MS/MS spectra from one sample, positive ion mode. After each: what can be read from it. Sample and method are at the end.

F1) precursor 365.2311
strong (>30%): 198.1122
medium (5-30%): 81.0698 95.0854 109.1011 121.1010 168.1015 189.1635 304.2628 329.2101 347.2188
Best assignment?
C21H33O5+; most likely C21H32O5 as [M+H]+. No structure assigned. Some main peaks are unassigned, so the spectrum may be mixed. Retention time: 374 s.

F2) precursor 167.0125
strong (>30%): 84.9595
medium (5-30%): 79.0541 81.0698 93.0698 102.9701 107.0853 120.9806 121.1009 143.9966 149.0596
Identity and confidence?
Reads as calcium adduct ion (CaC5H7N2O2+). Retention time: 375 s.

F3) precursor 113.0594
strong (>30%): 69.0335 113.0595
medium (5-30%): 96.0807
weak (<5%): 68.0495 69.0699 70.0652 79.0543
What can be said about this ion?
[M+H-H2O]+ of C6H10O3; best candidate, uncertain: (Hydroxyethyl)methacrylate, C=C(C)C(=O)OCCO. Retention time: 375 s.
Ranked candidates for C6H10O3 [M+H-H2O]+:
  0.67 (Hydroxyethyl)methacrylate, C=C(C)C(=O)OCCO
  0.33 other
Assigned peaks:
  m/z 113.0595 precursor
  m/z 69.0699 C5H9+ (loss of CO2)
  m/z 69.0335 C4H5O+ (loss of C2H4O)

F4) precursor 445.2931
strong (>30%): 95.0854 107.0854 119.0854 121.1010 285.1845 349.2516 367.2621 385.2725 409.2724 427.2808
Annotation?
Neutral losses: 2 H2O to 409.2724, C2H4O2 to 385.2725. Small ions: 119.0854 C9H11+, 107.0854 C8H11+, 95.0854 C7H11+. Retention time: 377 s.

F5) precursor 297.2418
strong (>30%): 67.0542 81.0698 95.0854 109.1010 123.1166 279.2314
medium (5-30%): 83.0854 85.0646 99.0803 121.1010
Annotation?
Tentatively the lipid FA 18:1;O2 (C18H34O4, [M+H-H2O]+). Retention time: 377 s.
Assigned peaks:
  m/z 279.2314 C18H31O2+ (loss of H2O)
  m/z 123.1166 C9H15+
  m/z 109.1010 C8H13+
  m/z 99.0803 C6H11O+
  m/z 95.0854 C7H11+
  m/z 85.0646 C5H9O+
  m/z 83.0854 C6H11+
  m/z 81.0698 C6H9+
  m/z 67.0542 C5H7+

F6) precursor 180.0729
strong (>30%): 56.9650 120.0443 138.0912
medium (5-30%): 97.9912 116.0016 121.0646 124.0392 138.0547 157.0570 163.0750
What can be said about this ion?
Unassigned. Retention time: 378 s.

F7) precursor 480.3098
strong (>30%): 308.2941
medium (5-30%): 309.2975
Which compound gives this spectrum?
Tentatively GP-NAE 18:1, CCCCCCCCC=CCCCCCCCC(=O)NCCOP(=O)(O)OCC(O)CO or a related isomer (C23H46NO7P, [M+H]+). Likely class: Glycerophospholipids. Retention time: 378 s.
Ranked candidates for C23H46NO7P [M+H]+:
  0.60 GP-NAE 18:1, CCCCCCCCC=CCCCCCCCC(=O)NCCOP(=O)(O)OCC(O)CO
  0.04 CCCCCCCCC=CCCCCCCCC(=O)C(CN)OP(=O)(O)OCC(O)CO
  0.36 other
Assigned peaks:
  m/z 308.2941 C20H38NO+

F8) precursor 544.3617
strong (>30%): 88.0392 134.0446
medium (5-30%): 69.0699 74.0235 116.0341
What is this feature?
Tentative composition C32H50NO6+. This scan alone may not settle the call. Retention time: 378 s.
Assigned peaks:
  m/z 134.0446 C4H8NO4+
  m/z 116.0341 C4H6NO3+
  m/z 88.0392 C3H6NO2+
  m/z 74.0235 C2H4NO2+
  m/z 69.0699 C5H9+

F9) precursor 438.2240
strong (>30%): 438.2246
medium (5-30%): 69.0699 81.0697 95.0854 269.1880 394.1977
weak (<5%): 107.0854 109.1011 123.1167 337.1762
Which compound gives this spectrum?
C24H33NNaO5+; most likely C24H33NO5 as [M+Na]+. No structure assigned. This scan alone may not settle the call. Retention time: 380 s.
Assigned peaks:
  m/z 438.2246 precursor
  m/z 394.1977 C22H29NNaO4+ (loss of C2H4O)
  m/z 337.1762 C20H26NaO3+
  m/z 269.1880 C17H26NaO+
  m/z 123.1167 C9H15+
  m/z 109.1011 C8H13+
  m/z 107.0854 C8H11+
  m/z 95.0854 C7H11+
  m/z 81.0697 C6H9+
  m/z 69.0699 C5H9+

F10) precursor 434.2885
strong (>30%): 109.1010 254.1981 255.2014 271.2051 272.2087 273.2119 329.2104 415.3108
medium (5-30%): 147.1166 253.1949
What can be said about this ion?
C25H40NO5+; most likely C25H36O5 as [M+NH4]+. No structure assigned. Retention time: 380 s.

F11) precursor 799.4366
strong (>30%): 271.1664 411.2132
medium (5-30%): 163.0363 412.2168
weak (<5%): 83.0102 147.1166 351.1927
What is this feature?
C46H64NaO10+; most likely C23H32O5 as [2M+Na]+. No structure assigned. Likely class: Prenol lipids. This ion alone may not settle the call. Retention time: 381 s.
Assigned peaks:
  m/z 411.2132 C23H32NaO5+
  m/z 351.1927 C21H28NaO3+
  m/z 271.1664 C16H24NaO2+
  m/z 163.0363 C7H8NaO3+
  m/z 147.1166 C11H15+
  m/z 83.0102 C2H4NaO2+

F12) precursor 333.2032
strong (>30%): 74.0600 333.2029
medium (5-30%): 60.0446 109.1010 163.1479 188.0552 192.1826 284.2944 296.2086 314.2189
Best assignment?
Tentative composition C18H30NaO4+. Retention time: 382 s.

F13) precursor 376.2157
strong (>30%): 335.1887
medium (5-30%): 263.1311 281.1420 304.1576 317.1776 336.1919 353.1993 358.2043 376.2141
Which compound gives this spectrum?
Unknown. Retention time: 383 s.

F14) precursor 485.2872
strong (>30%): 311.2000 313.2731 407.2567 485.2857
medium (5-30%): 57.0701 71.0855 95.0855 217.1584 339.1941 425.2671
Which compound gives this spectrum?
Tentatively the lipid LPG 16:0 (C22H45O9P, [M+H]+). Retention time: 383 s.
Assigned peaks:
  m/z 485.2857 precursor
  m/z 425.2671 C20H42O7P+ (loss of C2H4O2)
  m/z 313.2731 C19H37O3+
  m/z 217.1584 C15H21O+
  m/z 95.0855 C7H11+
  m/z 71.0855 C5H11+
  m/z 57.0701 C4H9+

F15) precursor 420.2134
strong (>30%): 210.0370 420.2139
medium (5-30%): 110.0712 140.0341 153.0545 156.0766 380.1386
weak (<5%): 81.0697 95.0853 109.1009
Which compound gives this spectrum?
Tentative composition C24H31NNaO4+. May be an in-source fragment. Some main peaks are unassigned, so the spectrum may be mixed. Retention time: 387 s.

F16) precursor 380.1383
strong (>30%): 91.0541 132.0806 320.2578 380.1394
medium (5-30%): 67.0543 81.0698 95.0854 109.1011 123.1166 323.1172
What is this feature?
Likely Benzomalvin B, CN1C(=O)c2ccccc2-n2c(nc3ccccc3c2=O)C1=Cc1ccccc1 or a close isomer (C24H17N3O2, [M+H]+). Likely class: Pyrimidodiazepines. Retention time: 387 s.
Ranked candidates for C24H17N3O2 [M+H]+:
  0.29 Benzomalvin B, CN1C(=O)c2ccccc2-n2c(nc3ccccc3c2=O)C1=Cc1ccccc1
  0.71 other
Assigned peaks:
  m/z 380.1394 precursor
  m/z 323.1172 C22H15N2O+ (loss of C2H3NO)
  m/z 132.0806 C9H10N+
  m/z 91.0541 C7H7+
  m/z 81.0698 C6H9+
  m/z 67.0543 C5H7+

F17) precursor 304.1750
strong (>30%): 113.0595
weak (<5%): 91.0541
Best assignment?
Tentatively C=C(C)C(=O)OCCOCCOCCOC(=O)C(=C)C or a related isomer (C14H22O6, [M+NH4]+). Likely class: Carboxylic acids and derivatives. Retention time: 387 s.
Ranked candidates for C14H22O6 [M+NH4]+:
  0.43 C=C(C)C(=O)OCCOCCOCCOC(=O)C(=C)C
  0.57 other
Assigned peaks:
  m/z 113.0595 C6H9O2+
  m/z 91.0541 C7H7+

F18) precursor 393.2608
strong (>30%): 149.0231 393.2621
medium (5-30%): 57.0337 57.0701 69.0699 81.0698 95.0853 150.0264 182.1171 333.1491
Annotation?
C21H38NaO5+; most likely C21H38O5 as [M+Na]+. No structure assigned. This scan alone may not settle the call. Retention time: 390 s.
Assigned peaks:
  m/z 393.2621 precursor
  m/z 95.0853 C7H11+
  m/z 81.0698 C6H9+
  m/z 69.0699 C5H9+
  m/z 57.0701 C4H9+
  m/z 57.0337 C3H5O+

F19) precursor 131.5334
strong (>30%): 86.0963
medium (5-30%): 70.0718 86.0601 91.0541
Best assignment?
Unknown. Retention time: 391 s.

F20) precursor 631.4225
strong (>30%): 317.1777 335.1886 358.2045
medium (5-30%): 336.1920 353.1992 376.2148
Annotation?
Tentative composition C33H60NO10+. The selected precursor is its M+1 isotope peak. Retention time: 392 s.

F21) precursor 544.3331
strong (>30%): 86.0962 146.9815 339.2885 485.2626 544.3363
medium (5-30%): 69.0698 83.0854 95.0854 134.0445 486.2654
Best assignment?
Small ions: 95.0854 C7H11+, 86.0962 C5H12N+, 83.0854 C6H11+, 69.0698 C5H9+. Possible markers: 86.0962 (leucine or isoleucine immonium). Retention time: 392 s.

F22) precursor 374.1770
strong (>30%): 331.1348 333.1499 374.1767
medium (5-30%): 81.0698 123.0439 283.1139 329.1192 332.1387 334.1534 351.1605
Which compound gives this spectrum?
Reads as metal adduct ion. Retention time: 393 s.

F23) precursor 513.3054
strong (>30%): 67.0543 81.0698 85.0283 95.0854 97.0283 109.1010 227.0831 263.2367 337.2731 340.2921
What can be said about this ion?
C27H45O9+; most likely C27H46O10 as [M+H-H2O]+. No structure assigned. This scan alone may not settle the call. Retention time: 393 s.
Assigned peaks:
  m/z 337.2731 C21H37O3+
  m/z 263.2367 C18H31O+
  m/z 109.1010 C8H13+
  m/z 97.0283 C5H5O2+
  m/z 95.0854 C7H11+
  m/z 85.0283 C4H5O2+
  m/z 81.0698 C6H9+
  m/z 67.0543 C5H7+

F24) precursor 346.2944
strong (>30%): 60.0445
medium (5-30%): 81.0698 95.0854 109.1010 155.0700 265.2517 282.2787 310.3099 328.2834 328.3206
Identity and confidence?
Tentatively N-[(2S,3S,4R)-1,3,4-trihydroxyoctadecan-2-yl]formamide, CCCCCCCCCCCCCCC(O)C(O)C(CO)NC=O or a related isomer (C19H39NO4, [M+H]+). Retention time: 394 s.
Ranked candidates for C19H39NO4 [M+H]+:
  0.11 N-[(2S,3S,4R)-1,3,4-trihydroxyoctadecan-2-yl]formamide, CCCCCCCCCCCCCCC(O)C(O)C(CO)NC=O
  0.89 other
Assigned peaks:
  m/z 328.2834 C19H38NO3+ (loss of H2O)
  m/z 282.2787 C18H36NO+ (loss of CH2O2 + H2O)
  m/z 265.2517 C18H33O+ (loss of CH7NO3)
  m/z 155.0700 C8H11O3+
  m/z 109.1010 C8H13+
  m/z 95.0854 C7H11+
  m/z 81.0698 C6H9+
  m/z 60.0445 C2H6NO+

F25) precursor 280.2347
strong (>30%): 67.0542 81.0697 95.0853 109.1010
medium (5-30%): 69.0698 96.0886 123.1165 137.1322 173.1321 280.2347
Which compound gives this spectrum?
The ion is C18H31O2+. Likely class: Fatty Acyls. The selected precursor is its M+1 isotope peak. Retention time: 395 s.

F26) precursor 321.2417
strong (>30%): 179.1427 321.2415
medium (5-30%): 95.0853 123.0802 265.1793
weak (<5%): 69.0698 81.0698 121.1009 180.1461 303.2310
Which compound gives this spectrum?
Tentatively the lipid FA 20:4;O (C20H32O3, [M+H]+). Retention time: 395 s.
Assigned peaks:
  m/z 321.2415 precursor
  m/z 303.2310 C20H31O2+ (loss of H2O)
  m/z 265.1793 C16H25O3+ (loss of C4H8)
  m/z 179.1427 C12H19O+
  m/z 123.0802 C8H11O+
  m/z 95.0853 C7H11+
  m/z 81.0698 C6H9+
  m/z 69.0698 C5H9+

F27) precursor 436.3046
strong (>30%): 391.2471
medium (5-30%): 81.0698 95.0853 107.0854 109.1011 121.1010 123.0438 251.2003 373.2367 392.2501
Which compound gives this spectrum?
C25H42NO5+; most likely C25H38O5 as [M+NH4]+. No structure assigned. Retention time: 395 s.
Assigned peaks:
  m/z 391.2471 C23H35O5+ (loss of C2H7N)
  m/z 373.2367 C23H33O4+ (loss of C2H9NO)
  m/z 251.2003 C16H27O2+
  m/z 123.0438 C7H7O2+
  m/z 109.1011 C8H13+
  m/z 107.0854 C8H11+
  m/z 95.0853 C7H11+
  m/z 81.0698 C6H9+

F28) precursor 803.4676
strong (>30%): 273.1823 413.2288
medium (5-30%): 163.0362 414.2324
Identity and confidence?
Tentative composition C46H68NaO10+. Retention time: 396 s.
Assigned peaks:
  m/z 413.2288 C23H34NaO5+
  m/z 273.1823 C16H26NaO2+
  m/z 163.0362 C7H8NaO3+

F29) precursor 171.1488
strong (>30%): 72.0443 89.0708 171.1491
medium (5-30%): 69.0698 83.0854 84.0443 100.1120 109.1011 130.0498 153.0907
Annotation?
C9H19N2O+; most likely C9H18N2O as [M+H]+. No structure assigned. This scan alone may not settle the call. Retention time: 397 s.
Assigned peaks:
  m/z 171.1491 precursor
  m/z 109.1011 C8H13+ (loss of CH6N2O)
  m/z 100.1120 C6H14N+ (loss of C3H5NO)
  m/z 89.0708 C3H9N2O+ (loss of C6H10)
  m/z 84.0443 C4H6NO+ (loss of C5H13N)
  m/z 83.0854 C6H11+ (loss of C3H8N2O)
  m/z 72.0443 C3H6NO+ (loss of C6H13N)
  m/z 69.0698 C5H9+

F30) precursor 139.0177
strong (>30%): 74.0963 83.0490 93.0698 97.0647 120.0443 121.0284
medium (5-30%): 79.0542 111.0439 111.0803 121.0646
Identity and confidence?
Reads as calcium adduct ion (CaC4H7N2O+). This scan alone may not settle the call. Retention time: 397 s.

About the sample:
Sample origin: Alternaria
Mass spectrometer: Q Exactive
This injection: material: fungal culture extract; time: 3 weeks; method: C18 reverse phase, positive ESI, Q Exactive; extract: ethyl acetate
Title: Chemical and Genetic Fungal Diversity
